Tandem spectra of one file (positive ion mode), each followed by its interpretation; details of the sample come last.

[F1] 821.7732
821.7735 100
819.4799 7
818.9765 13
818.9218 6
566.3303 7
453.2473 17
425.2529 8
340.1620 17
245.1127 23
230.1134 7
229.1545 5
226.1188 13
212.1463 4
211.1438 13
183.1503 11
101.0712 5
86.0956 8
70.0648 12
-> By mass alone: 101.0712 C4H9N2O+, 86.0956 C5H12N+, 70.0648 C4H8N+. Commonly read as 86.0956 (leucine or isoleucine immonium), 70.0648 (proline immonium), though other structures fit. No formula scored well. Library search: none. RT = 459 s

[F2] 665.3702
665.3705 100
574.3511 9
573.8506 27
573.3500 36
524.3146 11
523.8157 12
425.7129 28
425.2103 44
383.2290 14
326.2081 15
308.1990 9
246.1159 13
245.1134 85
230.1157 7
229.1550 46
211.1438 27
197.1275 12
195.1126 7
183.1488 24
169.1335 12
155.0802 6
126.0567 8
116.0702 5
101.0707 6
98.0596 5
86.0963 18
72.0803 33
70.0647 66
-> By mass alone: 116.0702 C5H10NO2+, 101.0707 C4H9N2O+, 86.0963 C5H12N+, 72.0803 C4H10N+, 70.0647 C4H8N+. Commonly read as 86.0963 (leucine or isoleucine immonium), 70.0647 (proline immonium), though other structures fit. No formula scored well. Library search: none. RT = 464 s

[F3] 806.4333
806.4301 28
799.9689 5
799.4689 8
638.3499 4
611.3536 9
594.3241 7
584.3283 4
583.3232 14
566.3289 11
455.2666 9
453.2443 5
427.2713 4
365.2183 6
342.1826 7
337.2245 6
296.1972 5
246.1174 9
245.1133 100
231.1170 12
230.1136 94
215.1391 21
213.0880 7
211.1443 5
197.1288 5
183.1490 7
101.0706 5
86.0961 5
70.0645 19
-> By mass alone: 101.0706 C4H9N2O+, 86.0961 C5H12N+, 70.0645 C4H8N+. Commonly read as 70.0645 (proline immonium), though other structures fit. No formula scored well. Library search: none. RT = 459 s

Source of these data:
Source: Burkholderia
Mass spectrometer: impact
Extract: solid-phase extraction
Strain: Burkholderia multivorans ATCC 17616
Medium: LB
Time: 24 h
Dataset: Burkholderia trimethoprim LB
